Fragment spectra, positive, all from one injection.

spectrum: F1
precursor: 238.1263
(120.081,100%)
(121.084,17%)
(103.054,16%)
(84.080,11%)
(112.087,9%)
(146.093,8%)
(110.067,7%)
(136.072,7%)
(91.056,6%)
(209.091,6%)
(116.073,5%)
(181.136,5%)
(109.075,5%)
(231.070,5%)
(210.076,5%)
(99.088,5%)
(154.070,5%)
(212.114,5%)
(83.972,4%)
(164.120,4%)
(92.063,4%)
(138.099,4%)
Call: Small ions: 120.081 C8H10N+, 84.080 C5H10N+. Formula candidates: C9H20NO6+ (score 0.27, explains 58%). Retention time: 85 s.

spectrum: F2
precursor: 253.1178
(120.080,100%) C8H10N+
(103.054,48%) C8H7+
(104.053,16%)
(121.084,15%)
(117.073,9%)
(86.089,7%)
(118.923,7%)
(136.932,6%)
(122.078,6%)
(103.031,6%)
(177.959,5%)
(132.053,5%)
(95.056,5%)
(132.098,5%)
(157.045,5%)
(151.018,5%)
(130.087,5%) C6H12NO2+
(107.050,4%)
(141.095,4%)
Call: Likely H-Phe-Ser-OH, NC(Cc1ccccc1)C(=O)NC(CO)C(=O)O or a close isomer (C12H16N2O4, [M+H]+). Class: Carboxylic acids and derivatives. Retention time: 104 s.
Structure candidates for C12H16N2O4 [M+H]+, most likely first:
  H-Phe-Ser-OH, NC(Cc1ccccc1)C(=O)NC(CO)C(=O)O 0.70
  none of these 0.30

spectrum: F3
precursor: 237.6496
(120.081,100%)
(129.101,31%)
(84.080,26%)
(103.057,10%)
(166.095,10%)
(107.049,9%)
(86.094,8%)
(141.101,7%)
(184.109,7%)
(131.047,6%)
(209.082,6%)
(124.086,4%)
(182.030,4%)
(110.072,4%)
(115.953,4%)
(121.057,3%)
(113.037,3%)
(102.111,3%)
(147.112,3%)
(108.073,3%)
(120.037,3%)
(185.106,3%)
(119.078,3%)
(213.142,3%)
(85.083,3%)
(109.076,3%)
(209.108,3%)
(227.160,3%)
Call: Unassigned. Retention time: 126 s.

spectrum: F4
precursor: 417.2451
(86.095,100%) C5H12N+
(175.118,89%) C6H15N4O2+
(158.093,46%)
(173.128,32%) C8H17N2O2+
(116.071,29%) C5H10NO2+
(417.240,29%) C17H33N6O6+ (precursor)
(197.125,24%) C5H17N4O4+
(112.085,17%) C5H10N3+
(129.100,15%)
(155.118,14%) C8H15N2O+
(115.086,13%) C5H11N2O+
(130.099,13%)
(271.176,13%) C12H23N4O3+
(156.109,11%)
(225.127,11%)
(288.200,10%) C12H26N5O3+
(176.116,9%) C10H14N3+
(130.050,9%) C5H8NO3+
(179.117,9%) C10H15N2O+
(215.136,8%)
(133.095,7%)
(171.111,7%) C8H15N2O2+
(174.129,6%)
(158.061,6%) C10H8NO+
(226.156,6%)
(129.066,6%) C5H9N2O2+
(181.091,5%) C4H13N4O4+
(84.080,5%) C5H10N+
(127.121,5%) C7H15N2+
(156.079,5%) C11H10N+
(126.053,5%)
(243.130,5%) C6H19N4O6+
(174.088,5%)
(141.104,5%)
(399.237,5%) C17H31N6O5+
(159.095,4%)
Call: C17H33N6O6+; most likely C17H32N6O6 as [M+H]+. No structure assigned. Class: Polypeptides. Retention time: 138 s.

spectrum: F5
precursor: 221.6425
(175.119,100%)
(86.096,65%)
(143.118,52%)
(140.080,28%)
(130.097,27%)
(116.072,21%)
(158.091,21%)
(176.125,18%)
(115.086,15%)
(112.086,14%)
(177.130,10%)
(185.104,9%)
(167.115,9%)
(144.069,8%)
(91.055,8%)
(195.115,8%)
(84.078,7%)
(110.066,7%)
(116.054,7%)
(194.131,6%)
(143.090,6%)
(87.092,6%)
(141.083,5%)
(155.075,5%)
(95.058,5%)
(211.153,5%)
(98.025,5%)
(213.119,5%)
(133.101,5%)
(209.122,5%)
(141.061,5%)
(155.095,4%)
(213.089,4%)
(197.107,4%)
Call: No confident match or formula. Retention time: 145 s.

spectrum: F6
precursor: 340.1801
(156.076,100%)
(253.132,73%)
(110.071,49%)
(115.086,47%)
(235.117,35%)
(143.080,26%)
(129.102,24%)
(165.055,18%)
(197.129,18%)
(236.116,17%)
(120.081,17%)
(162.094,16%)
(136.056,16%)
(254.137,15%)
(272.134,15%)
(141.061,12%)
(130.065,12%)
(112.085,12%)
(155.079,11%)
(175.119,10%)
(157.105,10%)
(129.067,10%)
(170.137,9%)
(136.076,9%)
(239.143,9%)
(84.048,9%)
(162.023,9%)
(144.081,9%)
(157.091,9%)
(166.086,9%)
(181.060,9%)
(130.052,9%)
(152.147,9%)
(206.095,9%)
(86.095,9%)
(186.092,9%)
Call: Small ions: 144.081 C10H10N+, 130.065 C9H8N+, 120.081 C8H10N+, 115.086 C5H11N2O+, 86.095 C5H12N+. Retention time: 146 s.

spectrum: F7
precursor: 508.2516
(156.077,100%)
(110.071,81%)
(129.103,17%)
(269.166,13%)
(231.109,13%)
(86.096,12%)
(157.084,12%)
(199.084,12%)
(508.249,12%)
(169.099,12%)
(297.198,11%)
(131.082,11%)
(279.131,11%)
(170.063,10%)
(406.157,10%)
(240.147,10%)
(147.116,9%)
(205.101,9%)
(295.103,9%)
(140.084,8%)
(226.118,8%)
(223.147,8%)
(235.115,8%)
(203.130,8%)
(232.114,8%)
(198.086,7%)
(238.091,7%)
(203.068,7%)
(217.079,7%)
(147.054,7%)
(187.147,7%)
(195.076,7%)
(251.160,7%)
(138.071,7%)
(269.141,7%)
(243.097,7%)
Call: Small ions: 129.103 C6H13N2O+, 86.096 C5H12N+. Retention time: 150 s.

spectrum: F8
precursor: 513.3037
(186.123,100%) C8H16N3O2+
(129.101,65%) C6H13N2O+
(215.140,43%)
(110.071,18%) C5H8N3+
(169.094,18%)
(84.082,15%)
(281.160,13%)
(175.118,13%) C6H15N4O2+
(242.150,11%) C11H20N3O3+
(244.088,10%)
(226.086,10%) C14H12NO2+
(136.070,10%) C3H10N3O3+
(185.092,9%) C8H13N2O3+
(187.114,9%)
(167.080,9%) C8H11N2O2+
(130.101,9%)
(223.121,9%) C15H15N2+
(196.103,8%)
(87.055,8%) C3H7N2O+
(240.136,8%) C16H18NO+
(155.080,7%) C7H11N2O2+
(299.174,7%)
(269.157,7%)
(102.055,7%) C4H8NO2+
(180.071,7%)
(216.143,7%)
(233.095,7%) C17H13O+
(157.104,7%)
(399.185,7%) C17H27N4O7+
(323.134,6%) C14H19N4O5+
(244.128,6%) C10H18N3O4+
(264.098,6%)
(128.084,6%)
(397.190,6%)
(153.068,6%) C12H9+
(181.091,6%) C4H13N4O4+
Call: Best ion formula, uncertain: C23H41N6O7+. This scan alone may not settle the call. Retention time: 152 s.

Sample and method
Organism: Mus musculus
Mass spectrometer: maXis
Preparation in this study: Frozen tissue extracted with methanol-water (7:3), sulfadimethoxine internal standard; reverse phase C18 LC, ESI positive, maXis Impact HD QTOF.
Sample metadata: material: stomach; health: healthy; treatment: gavage of phenylalanocholic, leucocholic and tyrosocholic acid mix; background: antibiotic treated (ampicillin, vancomycin, neomycin, metronidazole); extract: methanol-water (7:3); method: C18 reverse phase, ESI positive, maXis Impact HD
Study: Antibiotic Mice All Tissue
